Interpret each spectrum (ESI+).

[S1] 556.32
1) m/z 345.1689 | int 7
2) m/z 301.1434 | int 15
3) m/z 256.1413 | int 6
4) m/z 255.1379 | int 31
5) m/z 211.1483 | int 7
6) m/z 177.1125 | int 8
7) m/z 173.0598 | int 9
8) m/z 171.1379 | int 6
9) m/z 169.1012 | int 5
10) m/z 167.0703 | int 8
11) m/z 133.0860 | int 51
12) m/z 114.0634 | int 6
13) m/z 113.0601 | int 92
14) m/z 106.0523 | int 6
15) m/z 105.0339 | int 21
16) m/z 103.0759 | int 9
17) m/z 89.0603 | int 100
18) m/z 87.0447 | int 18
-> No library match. No formula scored well. Low-mass fragments fit 113.0601 C6H9O2+, 103.0759 C5H11O2+, 89.0603 C4H9O2+, 87.0447 C4H7O2+. Commonly read as 89.0603 (polyethylene glycol unit), though other structures fit. Observed at 754 s.

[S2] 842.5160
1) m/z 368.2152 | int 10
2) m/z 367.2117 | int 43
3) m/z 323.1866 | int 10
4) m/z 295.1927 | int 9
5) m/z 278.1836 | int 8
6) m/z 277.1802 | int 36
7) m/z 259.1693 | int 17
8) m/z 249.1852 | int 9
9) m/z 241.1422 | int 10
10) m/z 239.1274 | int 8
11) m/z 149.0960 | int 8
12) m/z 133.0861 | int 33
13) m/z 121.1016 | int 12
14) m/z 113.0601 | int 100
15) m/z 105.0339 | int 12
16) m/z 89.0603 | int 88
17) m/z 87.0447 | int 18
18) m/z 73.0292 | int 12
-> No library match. No formula scored well. Low-mass fragments fit 121.1016 C9H13+, 113.0601 C6H9O2+, 89.0603 C4H9O2+, 87.0447 C4H7O2+, 73.0292 C3H5O2+. Commonly read as 89.0603 (polyethylene glycol unit), though other structures fit. Observed at 754 s.

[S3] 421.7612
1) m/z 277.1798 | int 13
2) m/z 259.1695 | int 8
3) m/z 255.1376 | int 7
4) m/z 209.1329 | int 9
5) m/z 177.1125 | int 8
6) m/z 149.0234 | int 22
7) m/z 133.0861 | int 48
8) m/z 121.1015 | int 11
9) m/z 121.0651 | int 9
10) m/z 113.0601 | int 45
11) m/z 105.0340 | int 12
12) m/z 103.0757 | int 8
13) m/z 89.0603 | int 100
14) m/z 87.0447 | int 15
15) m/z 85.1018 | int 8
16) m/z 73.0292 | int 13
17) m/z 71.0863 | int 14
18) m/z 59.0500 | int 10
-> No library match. No formula scored well. Low-mass fragments fit 121.1015 C9H13+, 121.0651 C8H9O+, 113.0601 C6H9O2+, 103.0757 C5H11O2+, 89.0603 C4H9O2+, 87.0447 C4H7O2+, 85.1018 C6H13+, 73.0292 C3H5O2+, 71.0863 C5H11+, 59.0500 C3H7O+. Commonly read as 89.0603 (polyethylene glycol unit), though other structures fit. Observed at 754 s.

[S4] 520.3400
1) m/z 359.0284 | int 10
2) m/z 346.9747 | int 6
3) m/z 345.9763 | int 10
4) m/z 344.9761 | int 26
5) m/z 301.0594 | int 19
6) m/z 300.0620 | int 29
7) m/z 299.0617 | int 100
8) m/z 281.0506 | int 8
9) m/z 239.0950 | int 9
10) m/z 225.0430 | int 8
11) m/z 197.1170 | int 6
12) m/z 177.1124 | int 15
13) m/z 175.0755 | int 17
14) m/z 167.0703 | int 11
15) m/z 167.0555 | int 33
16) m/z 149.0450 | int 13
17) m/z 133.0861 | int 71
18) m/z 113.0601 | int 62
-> Likely siloxane background ion. A better scan would help confirm this. Observed at 755 s.

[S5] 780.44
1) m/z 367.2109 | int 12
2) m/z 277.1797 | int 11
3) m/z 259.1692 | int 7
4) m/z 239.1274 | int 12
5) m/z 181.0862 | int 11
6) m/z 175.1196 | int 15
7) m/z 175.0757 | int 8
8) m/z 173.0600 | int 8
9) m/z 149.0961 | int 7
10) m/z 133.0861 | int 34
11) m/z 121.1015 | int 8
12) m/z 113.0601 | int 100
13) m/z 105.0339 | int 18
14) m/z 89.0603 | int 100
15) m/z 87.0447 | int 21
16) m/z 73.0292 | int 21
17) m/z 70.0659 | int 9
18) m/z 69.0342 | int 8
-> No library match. No formula scored well. Low-mass fragments fit 121.1015 C9H13+, 113.0601 C6H9O2+, 89.0603 C4H9O2+, 87.0447 C4H7O2+, 73.0292 C3H5O2+, 70.0659 C4H8N+, 69.0342 C4H5O+. Commonly read as 89.0603 (polyethylene glycol unit), though other structures fit. Observed at 755 s.

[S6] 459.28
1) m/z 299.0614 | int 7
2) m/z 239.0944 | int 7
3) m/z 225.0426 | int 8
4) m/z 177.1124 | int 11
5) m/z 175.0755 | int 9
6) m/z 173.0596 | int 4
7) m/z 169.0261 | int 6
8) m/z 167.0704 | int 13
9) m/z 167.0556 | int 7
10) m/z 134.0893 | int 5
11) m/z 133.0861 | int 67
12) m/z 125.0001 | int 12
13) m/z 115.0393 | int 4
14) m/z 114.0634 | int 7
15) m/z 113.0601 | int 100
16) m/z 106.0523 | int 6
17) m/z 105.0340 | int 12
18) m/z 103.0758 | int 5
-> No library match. No formula scored well. Low-mass fragments fit 113.0601 C6H9O2+, 103.0758 C5H11O2+. Observed at 755 s.

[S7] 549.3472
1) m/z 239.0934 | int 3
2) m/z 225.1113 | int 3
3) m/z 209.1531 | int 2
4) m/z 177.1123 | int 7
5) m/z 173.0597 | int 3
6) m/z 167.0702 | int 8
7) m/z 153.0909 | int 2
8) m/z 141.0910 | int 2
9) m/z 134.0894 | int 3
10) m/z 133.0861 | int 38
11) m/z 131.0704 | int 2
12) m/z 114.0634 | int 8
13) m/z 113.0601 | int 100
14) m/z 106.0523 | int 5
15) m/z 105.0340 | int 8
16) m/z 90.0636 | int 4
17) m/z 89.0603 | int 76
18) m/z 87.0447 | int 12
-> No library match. No formula scored well. Low-mass fragments fit 113.0601 C6H9O2+, 89.0603 C4H9O2+, 87.0447 C4H7O2+. Commonly read as 89.0603 (polyethylene glycol unit), though other structures fit. Observed at 756 s.

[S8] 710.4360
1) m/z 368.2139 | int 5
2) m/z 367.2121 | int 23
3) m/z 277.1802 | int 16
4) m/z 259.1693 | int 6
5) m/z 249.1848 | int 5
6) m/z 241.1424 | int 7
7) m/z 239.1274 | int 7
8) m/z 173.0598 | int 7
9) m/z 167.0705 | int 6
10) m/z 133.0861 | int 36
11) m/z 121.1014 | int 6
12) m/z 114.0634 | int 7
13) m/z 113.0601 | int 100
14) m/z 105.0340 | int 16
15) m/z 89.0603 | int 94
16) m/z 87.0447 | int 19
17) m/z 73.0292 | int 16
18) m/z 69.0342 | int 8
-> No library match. No formula scored well. Low-mass fragments fit 121.1014 C9H13+, 113.0601 C6H9O2+, 89.0603 C4H9O2+, 87.0447 C4H7O2+, 73.0292 C3H5O2+, 69.0342 C4H5O+. Commonly read as 89.0603 (polyethylene glycol unit), though other structures fit. Observed at 758 s.

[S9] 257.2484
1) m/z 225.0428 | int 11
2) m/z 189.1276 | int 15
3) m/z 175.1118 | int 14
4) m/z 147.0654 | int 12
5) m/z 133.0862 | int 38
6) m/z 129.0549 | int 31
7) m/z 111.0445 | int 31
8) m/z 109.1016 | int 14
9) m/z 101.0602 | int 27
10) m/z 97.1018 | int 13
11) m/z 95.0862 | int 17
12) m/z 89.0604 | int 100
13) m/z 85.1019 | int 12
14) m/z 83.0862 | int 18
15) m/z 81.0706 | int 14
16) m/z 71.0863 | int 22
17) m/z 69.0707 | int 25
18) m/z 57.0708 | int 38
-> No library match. No formula scored well. Low-mass fragments fit 101.0602 C5H9O2+, 97.1018 C7H13+, 89.0604 C4H9O2+, 85.1019 C6H13+, 83.0862 C6H11+, 71.0863 C5H11+, 69.0707 C5H9+. Commonly read as 89.0604 (polyethylene glycol unit), though other structures fit. Observed at 758 s.

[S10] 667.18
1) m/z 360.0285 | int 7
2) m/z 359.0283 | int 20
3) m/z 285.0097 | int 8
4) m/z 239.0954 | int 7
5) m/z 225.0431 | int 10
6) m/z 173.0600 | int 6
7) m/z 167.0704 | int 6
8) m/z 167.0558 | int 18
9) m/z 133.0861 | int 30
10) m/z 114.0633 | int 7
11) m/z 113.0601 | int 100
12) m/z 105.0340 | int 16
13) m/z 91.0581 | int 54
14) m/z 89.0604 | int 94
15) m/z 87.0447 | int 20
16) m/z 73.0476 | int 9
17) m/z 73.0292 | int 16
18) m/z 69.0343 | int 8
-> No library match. No formula scored well. Low-mass fragments fit 113.0601 C6H9O2+, 89.0604 C4H9O2+, 87.0447 C4H7O2+, 73.0292 C3H5O2+, 69.0343 C4H5O+. Commonly read as 89.0604 (polyethylene glycol unit), though other structures fit. Observed at 758 s.

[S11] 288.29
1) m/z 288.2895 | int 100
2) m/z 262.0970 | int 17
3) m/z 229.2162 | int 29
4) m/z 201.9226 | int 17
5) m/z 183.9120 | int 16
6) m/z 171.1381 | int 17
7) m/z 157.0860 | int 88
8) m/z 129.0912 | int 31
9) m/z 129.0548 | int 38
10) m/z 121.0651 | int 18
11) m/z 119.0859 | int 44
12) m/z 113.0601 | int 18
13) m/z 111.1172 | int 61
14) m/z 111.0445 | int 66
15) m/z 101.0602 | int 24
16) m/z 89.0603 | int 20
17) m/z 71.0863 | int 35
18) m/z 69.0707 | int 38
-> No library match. No formula scored well. Low-mass fragments fit 89.0603 C4H9O2+, 71.0863 C5H11+, 69.0707 C5H9+. Commonly read as 89.0603 (polyethylene glycol unit), though other structures fit. Observed at 759 s.

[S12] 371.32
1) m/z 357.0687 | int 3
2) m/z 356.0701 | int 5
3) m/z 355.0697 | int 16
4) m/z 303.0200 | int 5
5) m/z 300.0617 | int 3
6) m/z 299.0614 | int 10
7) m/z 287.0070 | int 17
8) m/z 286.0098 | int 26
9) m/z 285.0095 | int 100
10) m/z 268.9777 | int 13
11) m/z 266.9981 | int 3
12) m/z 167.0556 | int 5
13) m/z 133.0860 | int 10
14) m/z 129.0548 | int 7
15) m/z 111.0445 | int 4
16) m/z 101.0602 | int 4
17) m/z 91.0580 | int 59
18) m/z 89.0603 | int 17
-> Likely siloxane background ion. Observed at 759 s.

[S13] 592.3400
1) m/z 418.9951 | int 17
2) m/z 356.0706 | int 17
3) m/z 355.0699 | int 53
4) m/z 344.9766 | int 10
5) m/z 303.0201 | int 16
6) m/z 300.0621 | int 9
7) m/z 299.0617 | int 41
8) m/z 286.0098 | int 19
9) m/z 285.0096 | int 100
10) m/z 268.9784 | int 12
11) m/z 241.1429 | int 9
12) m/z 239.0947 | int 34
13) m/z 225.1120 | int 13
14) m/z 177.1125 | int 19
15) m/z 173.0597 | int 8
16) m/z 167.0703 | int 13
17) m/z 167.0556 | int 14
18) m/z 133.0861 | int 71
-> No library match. No formula scored well. Observed at 760 s.

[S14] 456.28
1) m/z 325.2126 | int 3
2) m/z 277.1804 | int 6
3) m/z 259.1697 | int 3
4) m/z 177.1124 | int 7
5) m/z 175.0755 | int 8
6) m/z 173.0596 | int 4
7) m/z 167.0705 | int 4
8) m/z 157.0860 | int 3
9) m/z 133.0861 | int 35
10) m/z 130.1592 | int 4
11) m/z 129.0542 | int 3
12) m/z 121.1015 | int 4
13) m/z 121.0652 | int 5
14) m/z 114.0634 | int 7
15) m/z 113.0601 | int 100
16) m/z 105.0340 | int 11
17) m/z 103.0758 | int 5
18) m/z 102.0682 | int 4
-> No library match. No formula scored well. Low-mass fragments fit 121.0652 C8H9O+, 113.0601 C6H9O2+. Observed at 760 s.

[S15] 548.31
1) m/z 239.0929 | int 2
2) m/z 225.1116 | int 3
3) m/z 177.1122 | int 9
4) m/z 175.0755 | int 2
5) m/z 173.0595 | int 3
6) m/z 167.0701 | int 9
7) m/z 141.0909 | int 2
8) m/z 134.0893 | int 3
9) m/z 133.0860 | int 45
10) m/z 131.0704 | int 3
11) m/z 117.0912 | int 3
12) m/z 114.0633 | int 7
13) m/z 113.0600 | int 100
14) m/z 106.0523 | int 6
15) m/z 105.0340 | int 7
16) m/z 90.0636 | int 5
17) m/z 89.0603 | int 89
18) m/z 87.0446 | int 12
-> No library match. No formula scored well. Low-mass fragments fit 113.0600 C6H9O2+, 89.0603 C4H9O2+, 87.0446 C4H7O2+. Commonly read as 89.0603 (polyethylene glycol unit), though other structures fit. Observed at 760 s.

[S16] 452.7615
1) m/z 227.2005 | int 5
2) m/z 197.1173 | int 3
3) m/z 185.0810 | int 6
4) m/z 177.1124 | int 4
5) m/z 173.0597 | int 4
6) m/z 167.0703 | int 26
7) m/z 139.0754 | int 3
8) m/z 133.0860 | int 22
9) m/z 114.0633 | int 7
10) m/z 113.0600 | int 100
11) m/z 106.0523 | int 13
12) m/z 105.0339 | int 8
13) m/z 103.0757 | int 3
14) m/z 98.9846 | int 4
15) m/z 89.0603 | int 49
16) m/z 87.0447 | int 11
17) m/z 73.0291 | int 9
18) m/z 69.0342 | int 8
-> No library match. No formula scored well. Low-mass fragments fit 113.0600 C6H9O2+, 89.0603 C4H9O2+, 87.0447 C4H7O2+, 73.0291 C3H5O2+, 69.0342 C4H5O+. Commonly read as 89.0603 (polyethylene glycol unit), though other structures fit. Observed at 762 s.

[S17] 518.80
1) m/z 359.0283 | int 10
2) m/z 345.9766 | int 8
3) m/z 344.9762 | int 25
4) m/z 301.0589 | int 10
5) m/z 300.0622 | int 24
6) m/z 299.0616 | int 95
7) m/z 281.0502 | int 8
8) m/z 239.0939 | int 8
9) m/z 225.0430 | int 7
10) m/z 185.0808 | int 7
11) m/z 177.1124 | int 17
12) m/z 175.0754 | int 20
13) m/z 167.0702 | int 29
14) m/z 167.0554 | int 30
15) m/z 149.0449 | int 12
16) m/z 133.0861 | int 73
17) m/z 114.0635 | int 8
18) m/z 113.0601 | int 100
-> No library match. No formula scored well. Low-mass fragments fit 113.0601 C6H9O2+. Observed at 763 s.

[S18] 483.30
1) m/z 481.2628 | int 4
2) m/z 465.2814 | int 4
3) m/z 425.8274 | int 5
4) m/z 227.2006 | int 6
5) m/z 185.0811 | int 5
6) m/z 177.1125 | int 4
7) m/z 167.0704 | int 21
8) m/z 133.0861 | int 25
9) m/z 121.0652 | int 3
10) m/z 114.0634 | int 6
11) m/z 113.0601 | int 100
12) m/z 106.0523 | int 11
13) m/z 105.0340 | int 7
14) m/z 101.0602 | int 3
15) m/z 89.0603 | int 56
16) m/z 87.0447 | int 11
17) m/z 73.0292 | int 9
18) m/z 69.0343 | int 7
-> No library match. No formula scored well. Low-mass fragments fit 113.0601 C6H9O2+, 89.0603 C4H9O2+, 87.0447 C4H7O2+, 73.0292 C3H5O2+, 69.0343 C4H5O+. Commonly read as 89.0603 (polyethylene glycol unit), though other structures fit. Observed at 764 s.

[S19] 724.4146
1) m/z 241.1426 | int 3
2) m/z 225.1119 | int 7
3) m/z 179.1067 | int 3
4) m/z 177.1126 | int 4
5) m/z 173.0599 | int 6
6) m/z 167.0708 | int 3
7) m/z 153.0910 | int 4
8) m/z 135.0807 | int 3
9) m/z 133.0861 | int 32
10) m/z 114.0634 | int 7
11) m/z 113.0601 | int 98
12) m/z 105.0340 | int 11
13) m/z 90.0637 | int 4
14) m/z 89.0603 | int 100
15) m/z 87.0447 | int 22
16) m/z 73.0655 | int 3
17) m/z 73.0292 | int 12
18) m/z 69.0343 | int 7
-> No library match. No formula scored well. Low-mass fragments fit 113.0601 C6H9O2+, 89.0603 C4H9O2+, 87.0447 C4H7O2+, 73.0292 C3H5O2+, 69.0343 C4H5O+. Commonly read as 89.0603 (polyethylene glycol unit), though other structures fit. Observed at 764 s.

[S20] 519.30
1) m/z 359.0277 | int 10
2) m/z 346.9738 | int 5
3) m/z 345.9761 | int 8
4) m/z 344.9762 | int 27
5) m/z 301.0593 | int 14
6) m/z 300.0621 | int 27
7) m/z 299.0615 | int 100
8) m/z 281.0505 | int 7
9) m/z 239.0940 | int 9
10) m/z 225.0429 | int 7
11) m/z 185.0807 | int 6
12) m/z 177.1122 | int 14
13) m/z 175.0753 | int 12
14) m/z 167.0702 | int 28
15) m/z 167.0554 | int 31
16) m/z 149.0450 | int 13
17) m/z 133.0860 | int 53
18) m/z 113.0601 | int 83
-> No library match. No formula scored well. Low-mass fragments fit 149.0450 C5H9O5+, 113.0601 C6H9O2+. Observed at 765 s.

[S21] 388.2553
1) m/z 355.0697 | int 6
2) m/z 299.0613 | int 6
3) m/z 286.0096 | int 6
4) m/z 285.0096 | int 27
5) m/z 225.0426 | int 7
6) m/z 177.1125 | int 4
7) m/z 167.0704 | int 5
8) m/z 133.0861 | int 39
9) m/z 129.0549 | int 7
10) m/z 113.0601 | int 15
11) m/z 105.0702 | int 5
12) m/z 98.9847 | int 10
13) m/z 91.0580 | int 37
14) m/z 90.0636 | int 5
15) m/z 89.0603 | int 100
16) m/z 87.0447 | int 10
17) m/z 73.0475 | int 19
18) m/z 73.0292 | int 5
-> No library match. No formula scored well. Low-mass fragments fit 129.0549 C6H9O3+, 113.0601 C6H9O2+, 105.0702 C8H9+, 89.0603 C4H9O2+, 87.0447 C4H7O2+, 73.0292 C3H5O2+. Commonly read as 89.0603 (polyethylene glycol unit), though other structures fit. Observed at 765 s.

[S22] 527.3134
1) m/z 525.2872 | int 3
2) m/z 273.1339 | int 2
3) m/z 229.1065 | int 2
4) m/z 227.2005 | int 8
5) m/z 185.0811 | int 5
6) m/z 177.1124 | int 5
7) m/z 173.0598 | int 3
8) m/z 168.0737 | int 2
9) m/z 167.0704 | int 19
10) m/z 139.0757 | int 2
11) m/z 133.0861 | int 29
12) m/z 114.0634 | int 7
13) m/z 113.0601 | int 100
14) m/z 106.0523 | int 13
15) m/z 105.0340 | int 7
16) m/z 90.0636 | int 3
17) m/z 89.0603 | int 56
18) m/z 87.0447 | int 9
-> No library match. No formula scored well. Low-mass fragments fit 113.0601 C6H9O2+, 89.0603 C4H9O2+, 87.0447 C4H7O2+. Commonly read as 89.0603 (polyethylene glycol unit), though other structures fit. Observed at 766 s.

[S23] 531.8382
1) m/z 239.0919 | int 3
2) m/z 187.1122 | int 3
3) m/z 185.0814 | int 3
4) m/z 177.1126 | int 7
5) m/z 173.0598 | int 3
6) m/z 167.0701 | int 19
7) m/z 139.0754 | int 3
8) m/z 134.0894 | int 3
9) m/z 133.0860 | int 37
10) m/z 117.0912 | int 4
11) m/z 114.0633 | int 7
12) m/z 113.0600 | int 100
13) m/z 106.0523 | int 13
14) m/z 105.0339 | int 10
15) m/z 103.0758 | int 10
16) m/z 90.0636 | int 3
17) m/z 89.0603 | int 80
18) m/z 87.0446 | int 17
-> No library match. No formula scored well. Low-mass fragments fit 113.0600 C6H9O2+, 103.0758 C5H11O2+, 89.0603 C4H9O2+, 87.0446 C4H7O2+. Commonly read as 89.0603 (polyethylene glycol unit), though other structures fit. Observed at 766 s.

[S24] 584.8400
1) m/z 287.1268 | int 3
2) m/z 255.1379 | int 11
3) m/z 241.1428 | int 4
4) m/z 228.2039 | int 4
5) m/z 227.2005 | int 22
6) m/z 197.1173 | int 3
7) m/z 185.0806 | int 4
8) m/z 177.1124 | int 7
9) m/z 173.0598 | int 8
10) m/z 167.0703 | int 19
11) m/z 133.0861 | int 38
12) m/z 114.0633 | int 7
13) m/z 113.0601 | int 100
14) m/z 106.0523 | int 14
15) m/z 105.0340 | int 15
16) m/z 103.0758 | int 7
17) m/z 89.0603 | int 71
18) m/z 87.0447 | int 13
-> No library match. No formula scored well. Low-mass fragments fit 113.0601 C6H9O2+, 103.0758 C5H11O2+, 89.0603 C4H9O2+, 87.0447 C4H7O2+. Commonly read as 89.0603 (polyethylene glycol unit), though other structures fit. Observed at 767 s.

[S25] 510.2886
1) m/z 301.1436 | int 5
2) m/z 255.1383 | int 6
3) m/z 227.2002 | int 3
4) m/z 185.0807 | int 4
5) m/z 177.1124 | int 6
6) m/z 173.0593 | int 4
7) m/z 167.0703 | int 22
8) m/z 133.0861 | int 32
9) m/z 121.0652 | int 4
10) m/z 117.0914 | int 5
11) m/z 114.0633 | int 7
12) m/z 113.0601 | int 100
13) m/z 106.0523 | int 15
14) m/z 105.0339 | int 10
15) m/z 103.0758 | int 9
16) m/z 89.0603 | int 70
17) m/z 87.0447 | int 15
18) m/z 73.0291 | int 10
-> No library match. No formula scored well. Low-mass fragments fit 113.0601 C6H9O2+, 103.0758 C5H11O2+, 89.0603 C4H9O2+, 87.0447 C4H7O2+, 73.0291 C3H5O2+. Commonly read as 89.0603 (polyethylene glycol unit), though other structures fit. Observed at 767 s.

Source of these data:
Organism or sample type: Theonella swinhoei
Acquired on: Q Exactive
Run details: strain: yellow chemotype; material: whole sponge
Title: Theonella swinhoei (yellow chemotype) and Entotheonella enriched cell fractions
